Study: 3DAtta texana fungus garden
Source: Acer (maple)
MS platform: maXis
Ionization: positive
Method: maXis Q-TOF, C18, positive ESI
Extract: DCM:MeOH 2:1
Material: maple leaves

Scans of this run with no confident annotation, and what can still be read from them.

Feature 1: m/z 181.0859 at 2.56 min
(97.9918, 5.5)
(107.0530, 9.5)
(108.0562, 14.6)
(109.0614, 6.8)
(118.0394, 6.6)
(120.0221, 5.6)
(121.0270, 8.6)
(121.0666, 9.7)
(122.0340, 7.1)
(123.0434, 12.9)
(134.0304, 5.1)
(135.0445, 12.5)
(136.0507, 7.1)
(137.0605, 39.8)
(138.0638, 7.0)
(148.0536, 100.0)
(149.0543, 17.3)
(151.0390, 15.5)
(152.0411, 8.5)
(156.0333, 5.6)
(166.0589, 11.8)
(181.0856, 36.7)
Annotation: The ion is C10H13O3+. This scan alone may not settle the call.

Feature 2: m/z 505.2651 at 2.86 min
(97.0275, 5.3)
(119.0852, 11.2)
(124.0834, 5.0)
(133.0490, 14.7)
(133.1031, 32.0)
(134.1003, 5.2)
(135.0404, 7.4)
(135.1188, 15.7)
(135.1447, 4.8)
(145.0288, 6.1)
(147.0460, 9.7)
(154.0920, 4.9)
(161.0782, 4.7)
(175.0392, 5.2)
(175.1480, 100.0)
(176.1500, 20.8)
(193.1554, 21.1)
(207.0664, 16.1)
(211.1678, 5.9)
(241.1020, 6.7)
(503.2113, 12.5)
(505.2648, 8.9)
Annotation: Best ion formula, uncertain: C24H41O11+. Likely class: Fatty Acyls.
Peaks:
- 505.2648: precursor
- 241.1020: C19H13+
- 211.1678: C13H23O2+
- 175.1480: C13H19+
- 175.0392: C10H7O3+
- 145.0288: C9H5O2+
- 133.0490: C5H9O4+
- 119.0852: C9H11+
- 97.0275: C5H5O2+

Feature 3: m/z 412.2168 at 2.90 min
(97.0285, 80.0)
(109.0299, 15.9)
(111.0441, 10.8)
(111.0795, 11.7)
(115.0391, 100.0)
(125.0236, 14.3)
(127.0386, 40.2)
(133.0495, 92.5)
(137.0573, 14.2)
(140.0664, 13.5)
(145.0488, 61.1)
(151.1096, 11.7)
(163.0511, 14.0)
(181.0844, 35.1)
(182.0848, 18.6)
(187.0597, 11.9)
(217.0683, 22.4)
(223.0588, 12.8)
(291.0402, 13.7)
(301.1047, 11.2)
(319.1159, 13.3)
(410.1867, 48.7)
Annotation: Best ion formula, uncertain: C17H34NO10+.
Peaks:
- 223.0588: C11H11O5+
- 187.0597: C8H11O5+
- 145.0488: C6H9O4+
- 133.0495: C5H9O4+
- 127.0386: C6H7O3+
- 125.0236: C6H5O3+
- 115.0391: C5H7O3+
- 111.0795: C7H11O+
- 111.0441: C6H7O2+
- 97.0285: C5H5O2+
Structure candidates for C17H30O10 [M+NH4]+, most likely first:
- 3-Hexenylvicianoside, CCC=CCCOC1OC(COC2OCC(O)C(O)C2O)C(O)C(O)C1O 0.14
- CC(C)=CCCOC1OC(COC2OCC(O)(CO)C2O)C(O)C(O)C1O 0.08
- CCCC=CCOC1OCC(O)C(O)C1OC1OC(CO)C(O)C(O)C1O 0.06
- CCC=CCCOC1OC(CO)C(O)C(O)C1OC1OCC(O)C(O)C1O 0.06
- CCC=CCCOC1OC(COC2OC(CO)C(O)C2O)C(O)C(O)C1O 0.04
- something else 0.62

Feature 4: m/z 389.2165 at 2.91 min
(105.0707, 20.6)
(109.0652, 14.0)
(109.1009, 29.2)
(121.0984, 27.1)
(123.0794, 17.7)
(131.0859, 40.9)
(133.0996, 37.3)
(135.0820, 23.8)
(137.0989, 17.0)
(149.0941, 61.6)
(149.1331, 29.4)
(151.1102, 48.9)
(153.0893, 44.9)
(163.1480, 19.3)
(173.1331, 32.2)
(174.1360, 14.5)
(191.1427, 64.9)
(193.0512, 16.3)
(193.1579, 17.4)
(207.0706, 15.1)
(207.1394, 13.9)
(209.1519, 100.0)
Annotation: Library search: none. No formula scored well. Mass differences fit C6H12O6 to 209.1519. Fragments with one fitting formula: 173.1331 C13H17+, 163.1480 C12H19+, 149.1331 C11H17+, 131.0859 C10H11+, 109.1009 C8H13+, 109.0652 C7H9O+, 105.0707 C8H9+.

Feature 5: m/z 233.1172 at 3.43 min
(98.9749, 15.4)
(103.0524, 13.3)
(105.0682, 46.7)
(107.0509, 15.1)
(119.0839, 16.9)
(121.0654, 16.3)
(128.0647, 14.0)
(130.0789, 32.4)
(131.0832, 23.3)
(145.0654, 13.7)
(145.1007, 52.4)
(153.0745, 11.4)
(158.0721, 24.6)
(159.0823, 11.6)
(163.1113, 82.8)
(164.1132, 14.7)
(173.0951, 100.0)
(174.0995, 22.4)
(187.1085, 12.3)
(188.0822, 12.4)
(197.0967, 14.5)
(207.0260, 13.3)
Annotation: Best ion formula, uncertain: C14H17O3+. Another ion of the same compound would help confirm this.
Peaks:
- 197.0967: C14H13O+
- 188.0822: C12H12O2+•
- 173.0951: C12H13O+
- 163.1113: C11H15O+
- 158.0721: C11H10O+•
- 145.1007: C11H13+
- 145.0654: C10H9O+
- 121.0654: C8H9O+

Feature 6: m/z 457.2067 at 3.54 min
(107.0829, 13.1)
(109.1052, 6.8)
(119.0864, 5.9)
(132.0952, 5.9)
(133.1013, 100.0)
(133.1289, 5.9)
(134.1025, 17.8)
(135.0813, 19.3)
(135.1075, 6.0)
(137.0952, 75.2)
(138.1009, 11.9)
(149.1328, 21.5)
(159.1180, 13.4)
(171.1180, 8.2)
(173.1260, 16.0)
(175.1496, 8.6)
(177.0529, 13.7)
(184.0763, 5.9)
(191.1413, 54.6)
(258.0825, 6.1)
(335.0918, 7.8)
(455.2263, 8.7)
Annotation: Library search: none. No formula scored well. Mass differences fit C12H20O10 to 133.1013. Fragments with one fitting formula: 149.1328 C11H17+, 135.0813 C9H11O+, 133.1013 C10H13+, 119.0864 C9H11+.

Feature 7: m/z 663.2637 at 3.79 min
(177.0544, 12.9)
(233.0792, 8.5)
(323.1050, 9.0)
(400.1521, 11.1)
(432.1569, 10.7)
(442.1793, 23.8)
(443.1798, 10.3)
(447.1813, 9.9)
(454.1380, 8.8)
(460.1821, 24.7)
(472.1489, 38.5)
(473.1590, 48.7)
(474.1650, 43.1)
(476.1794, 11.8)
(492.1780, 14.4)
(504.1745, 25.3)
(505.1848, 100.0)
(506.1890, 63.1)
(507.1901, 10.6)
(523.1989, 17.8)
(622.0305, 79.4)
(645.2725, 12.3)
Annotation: Best ion formula, uncertain: C34H39N4O10+.
Peaks:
- 523.1989: C32H29NO6+•
- 505.1848: C29H29O8+
- 504.1745: C27H26N3O7+
- 476.1794: C26H26N3O6+
- 474.1650: C26H24N3O6+
- 473.1590: C28H25O7+
- 472.1489: C26H22N3O6+
- 454.1380: C26H20N3O5+
- 447.1813: C27H27O6+
- 432.1569: C24H22N3O5+
- 177.0544: C10H9O3+

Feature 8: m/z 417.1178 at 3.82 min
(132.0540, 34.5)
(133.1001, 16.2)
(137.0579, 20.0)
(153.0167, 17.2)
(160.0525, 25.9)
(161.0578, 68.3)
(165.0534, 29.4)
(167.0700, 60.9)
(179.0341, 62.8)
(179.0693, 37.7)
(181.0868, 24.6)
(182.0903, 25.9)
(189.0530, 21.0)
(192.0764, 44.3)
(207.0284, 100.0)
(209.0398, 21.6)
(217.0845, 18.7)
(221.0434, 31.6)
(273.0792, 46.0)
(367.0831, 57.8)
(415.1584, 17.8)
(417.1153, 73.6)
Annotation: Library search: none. Tentative formulas, best first: C16H26NaO9S+ 0.13. Fragments with one fitting formula: 133.1001 C10H13+.

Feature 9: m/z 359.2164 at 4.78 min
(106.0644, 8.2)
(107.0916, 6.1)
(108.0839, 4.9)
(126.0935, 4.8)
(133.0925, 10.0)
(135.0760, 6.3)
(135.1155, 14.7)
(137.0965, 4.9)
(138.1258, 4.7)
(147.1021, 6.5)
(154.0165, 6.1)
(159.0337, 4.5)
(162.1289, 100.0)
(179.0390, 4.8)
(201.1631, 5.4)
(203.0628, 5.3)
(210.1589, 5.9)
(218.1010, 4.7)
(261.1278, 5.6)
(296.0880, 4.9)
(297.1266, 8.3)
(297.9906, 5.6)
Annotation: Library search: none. No formula scored well. Fragments with one fitting formula: 147.1021 C7H15O3+, 106.0644 C7H8N+.

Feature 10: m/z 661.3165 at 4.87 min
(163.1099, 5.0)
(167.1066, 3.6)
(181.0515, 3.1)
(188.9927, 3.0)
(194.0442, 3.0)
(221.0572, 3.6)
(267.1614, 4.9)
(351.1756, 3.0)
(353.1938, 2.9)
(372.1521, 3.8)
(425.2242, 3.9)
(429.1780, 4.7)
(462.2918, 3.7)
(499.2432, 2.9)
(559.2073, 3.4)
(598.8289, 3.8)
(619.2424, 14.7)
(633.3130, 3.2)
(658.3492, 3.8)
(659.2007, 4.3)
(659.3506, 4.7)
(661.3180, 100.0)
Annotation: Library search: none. No formula scored well.

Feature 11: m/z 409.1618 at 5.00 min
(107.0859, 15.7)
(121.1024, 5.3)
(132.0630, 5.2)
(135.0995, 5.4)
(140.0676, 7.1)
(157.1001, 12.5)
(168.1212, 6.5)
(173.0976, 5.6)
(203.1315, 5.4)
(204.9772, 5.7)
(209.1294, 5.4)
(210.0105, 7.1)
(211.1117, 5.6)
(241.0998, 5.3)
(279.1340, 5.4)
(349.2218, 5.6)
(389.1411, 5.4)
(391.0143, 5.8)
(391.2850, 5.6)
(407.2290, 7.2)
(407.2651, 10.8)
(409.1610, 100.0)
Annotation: Best ion formula, uncertain: C22H26NaO6+.

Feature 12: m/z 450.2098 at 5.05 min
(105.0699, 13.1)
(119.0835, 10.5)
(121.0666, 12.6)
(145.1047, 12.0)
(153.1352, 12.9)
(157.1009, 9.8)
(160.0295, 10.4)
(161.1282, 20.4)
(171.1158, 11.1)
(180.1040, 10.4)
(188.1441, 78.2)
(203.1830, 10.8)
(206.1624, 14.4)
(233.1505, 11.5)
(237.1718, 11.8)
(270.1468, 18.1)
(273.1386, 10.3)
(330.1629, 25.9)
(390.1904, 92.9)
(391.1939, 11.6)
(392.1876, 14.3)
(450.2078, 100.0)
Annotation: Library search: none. No formula scored well. Mass differences fit C2H4O2 to 390.1904, C6H12O6 to 270.1468. Fragments with one fitting formula: 171.1158 C13H15+, 157.1009 C12H13+, 105.0699 C8H9+.

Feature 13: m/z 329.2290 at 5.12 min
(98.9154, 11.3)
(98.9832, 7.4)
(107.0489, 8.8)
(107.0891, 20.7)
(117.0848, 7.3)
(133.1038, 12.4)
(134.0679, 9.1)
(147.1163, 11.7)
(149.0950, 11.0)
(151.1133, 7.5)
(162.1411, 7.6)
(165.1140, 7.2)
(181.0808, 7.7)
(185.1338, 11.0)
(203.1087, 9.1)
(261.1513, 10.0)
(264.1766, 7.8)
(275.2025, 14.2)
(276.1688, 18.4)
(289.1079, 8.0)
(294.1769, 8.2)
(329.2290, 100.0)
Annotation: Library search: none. No formula scored well. Fragments with one fitting formula: 147.1163 C11H15+.

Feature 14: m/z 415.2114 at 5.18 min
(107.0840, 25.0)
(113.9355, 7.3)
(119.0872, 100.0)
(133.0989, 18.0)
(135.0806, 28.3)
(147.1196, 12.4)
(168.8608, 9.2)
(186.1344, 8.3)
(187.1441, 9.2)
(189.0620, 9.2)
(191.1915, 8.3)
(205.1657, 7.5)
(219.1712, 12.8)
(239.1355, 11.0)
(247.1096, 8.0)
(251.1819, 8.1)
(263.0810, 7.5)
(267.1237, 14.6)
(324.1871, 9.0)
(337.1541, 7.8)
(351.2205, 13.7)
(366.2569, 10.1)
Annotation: The ion is C24H31O6+. Some main peaks are unassigned, so the spectrum may be mixed.

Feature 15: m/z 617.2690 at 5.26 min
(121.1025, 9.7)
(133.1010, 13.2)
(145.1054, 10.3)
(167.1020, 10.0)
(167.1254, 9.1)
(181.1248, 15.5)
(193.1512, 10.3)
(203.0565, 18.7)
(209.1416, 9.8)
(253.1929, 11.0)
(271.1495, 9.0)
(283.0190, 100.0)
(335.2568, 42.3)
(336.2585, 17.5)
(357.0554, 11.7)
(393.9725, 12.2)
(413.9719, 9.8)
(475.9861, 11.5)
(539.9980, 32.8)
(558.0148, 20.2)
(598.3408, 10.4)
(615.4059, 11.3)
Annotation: Probably LPI 18:3, C27H47O12P, as [M+Na]+.
Peaks:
- 283.0190: C6H13NaO9P+
- 133.1010: C10H13+

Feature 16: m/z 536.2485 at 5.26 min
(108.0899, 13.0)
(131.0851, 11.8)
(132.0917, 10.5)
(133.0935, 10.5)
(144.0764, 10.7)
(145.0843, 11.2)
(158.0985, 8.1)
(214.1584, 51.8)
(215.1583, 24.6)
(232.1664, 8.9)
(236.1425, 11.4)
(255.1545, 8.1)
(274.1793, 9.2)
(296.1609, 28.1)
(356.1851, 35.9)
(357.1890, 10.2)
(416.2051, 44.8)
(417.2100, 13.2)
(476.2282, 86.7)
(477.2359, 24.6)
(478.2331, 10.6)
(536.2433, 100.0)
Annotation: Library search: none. No formula scored well. Mass differences fit C2H4O2 to 476.2282, C6H12O6 to 356.1851. Fragments with one fitting formula: 131.0851 C10H11+.

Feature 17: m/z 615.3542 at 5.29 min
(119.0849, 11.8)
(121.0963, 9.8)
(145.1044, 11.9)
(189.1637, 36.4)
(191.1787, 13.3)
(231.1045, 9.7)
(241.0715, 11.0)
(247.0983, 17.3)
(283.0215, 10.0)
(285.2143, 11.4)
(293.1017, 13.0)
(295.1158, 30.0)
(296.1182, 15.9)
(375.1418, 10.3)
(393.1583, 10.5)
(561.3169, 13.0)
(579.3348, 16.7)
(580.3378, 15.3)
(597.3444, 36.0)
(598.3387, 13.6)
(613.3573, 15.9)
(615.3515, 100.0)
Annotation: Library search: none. No formula scored well. Mass differences fit H2O to 597.3444, 2 H2O to 579.3348. Fragments with one fitting formula: 121.0963 C4H13N2O2+, 119.0849 C9H11+.

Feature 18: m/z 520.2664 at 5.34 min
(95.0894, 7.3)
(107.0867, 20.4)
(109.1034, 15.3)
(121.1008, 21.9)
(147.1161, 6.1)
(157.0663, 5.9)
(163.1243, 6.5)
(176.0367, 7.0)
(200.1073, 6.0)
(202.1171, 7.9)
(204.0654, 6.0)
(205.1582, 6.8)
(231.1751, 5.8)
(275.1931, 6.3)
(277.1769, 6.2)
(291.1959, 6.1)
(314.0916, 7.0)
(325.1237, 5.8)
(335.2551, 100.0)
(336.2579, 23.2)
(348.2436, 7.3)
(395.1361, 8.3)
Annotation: Best ion formula, uncertain: C24H43NO9P+.

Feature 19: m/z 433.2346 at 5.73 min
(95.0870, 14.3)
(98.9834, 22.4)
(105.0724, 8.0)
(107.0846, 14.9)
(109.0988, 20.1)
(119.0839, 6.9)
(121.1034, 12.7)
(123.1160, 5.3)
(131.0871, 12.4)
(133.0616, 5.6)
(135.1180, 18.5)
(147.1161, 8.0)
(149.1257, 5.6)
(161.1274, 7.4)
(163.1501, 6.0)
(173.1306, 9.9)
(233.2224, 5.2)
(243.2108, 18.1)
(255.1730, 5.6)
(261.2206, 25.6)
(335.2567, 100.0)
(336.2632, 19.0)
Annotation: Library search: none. No formula scored well. Mass differences fit H3PO4 to 335.2567. Fragments with one fitting formula: 147.1161 C11H15+, 123.1160 C9H15+, 107.0846 C8H11+.

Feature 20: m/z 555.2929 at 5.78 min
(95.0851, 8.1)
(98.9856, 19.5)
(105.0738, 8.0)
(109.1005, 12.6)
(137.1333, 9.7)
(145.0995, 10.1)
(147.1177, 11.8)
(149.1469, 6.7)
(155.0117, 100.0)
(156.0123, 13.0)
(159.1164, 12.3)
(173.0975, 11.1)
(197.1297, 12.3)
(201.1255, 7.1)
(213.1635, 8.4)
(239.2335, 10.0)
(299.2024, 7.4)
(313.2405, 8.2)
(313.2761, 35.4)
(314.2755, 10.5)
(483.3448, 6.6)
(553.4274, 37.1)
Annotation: Best ion formula, uncertain: C25H48O11P+. Another ion of the same compound would help confirm this.

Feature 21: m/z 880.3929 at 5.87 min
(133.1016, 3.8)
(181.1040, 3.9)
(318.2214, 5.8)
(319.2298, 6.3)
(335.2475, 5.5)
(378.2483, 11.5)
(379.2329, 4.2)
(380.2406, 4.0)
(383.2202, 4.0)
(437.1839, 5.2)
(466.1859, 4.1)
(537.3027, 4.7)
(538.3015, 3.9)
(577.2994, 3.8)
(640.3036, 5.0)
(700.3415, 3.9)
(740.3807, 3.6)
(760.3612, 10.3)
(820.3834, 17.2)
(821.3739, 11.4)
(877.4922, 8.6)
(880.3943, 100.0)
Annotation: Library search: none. No formula scored well. Fragments with one fitting formula: 133.1016 C10H13+.

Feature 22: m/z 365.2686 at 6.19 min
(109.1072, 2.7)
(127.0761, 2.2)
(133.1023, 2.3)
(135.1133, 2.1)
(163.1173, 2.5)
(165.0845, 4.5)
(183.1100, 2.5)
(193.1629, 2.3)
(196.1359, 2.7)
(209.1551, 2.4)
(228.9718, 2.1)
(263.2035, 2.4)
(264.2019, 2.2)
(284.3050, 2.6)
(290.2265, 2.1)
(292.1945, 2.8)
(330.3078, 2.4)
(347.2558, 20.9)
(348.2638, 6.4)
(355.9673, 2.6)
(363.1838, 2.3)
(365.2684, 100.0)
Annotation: The ion is C22H37O4+.
